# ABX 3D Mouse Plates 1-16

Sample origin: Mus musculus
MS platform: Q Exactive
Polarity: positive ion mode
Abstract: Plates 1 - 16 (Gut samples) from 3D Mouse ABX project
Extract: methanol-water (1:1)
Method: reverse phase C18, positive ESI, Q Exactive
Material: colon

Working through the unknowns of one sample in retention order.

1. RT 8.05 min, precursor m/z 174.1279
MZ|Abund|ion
174.1279|100|precursor
159.1046|7|C11H13N+•
158.0971|2|C11H12N+
151.9407|16|
145.0887|4|C10H11N+•
144.0810|2|C10H10N+
133.9305|6|
132.0810|20|C9H10N+
118.0651|6|C8H8N+
106.0653|1|C7H8N+
92.9041|2|
91.0542|1|C7H7+
88.0216|1|
71.9508|1|
Result: [M+H]+ of C12H15N, probably 2,2,4-Trimethyl-1,2-dihydroquinoline, CC1=CC(C)(C)Nc2ccccc21. Confidence 0.80.
Chance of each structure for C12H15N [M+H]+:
- 2,2,4-Trimethyl-1,2-dihydroquinoline, CC1=CC(C)(C)Nc2ccccc21 (0.80)
- not listed (0.20)

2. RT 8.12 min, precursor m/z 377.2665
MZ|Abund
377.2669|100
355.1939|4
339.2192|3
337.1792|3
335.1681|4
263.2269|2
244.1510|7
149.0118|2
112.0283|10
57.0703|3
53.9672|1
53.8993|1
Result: Ion formula C21H38NaO4+; adduct and structure open. This ion alone may not settle the call.

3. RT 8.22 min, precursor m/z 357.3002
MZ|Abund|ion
339.2904|52|C21H39O3+
265.2528|56|C18H33O+
247.2429|72|C18H31+
135.1170|69|C10H15+
121.1013|100|C9H13+
109.1012|58|C8H13+
107.0856|41|C8H11+
97.1012|61|C7H13+
95.0856|65|C7H11+
83.0857|38|C6H11+
81.0702|74|C6H9+
69.0703|60|C5H9+
67.0546|37|C5H7+
57.0704|36|C4H9+
Result: Tentatively the lipid MG 18:1 (C21H40O4, [M+H]+). Confidence 0.51.
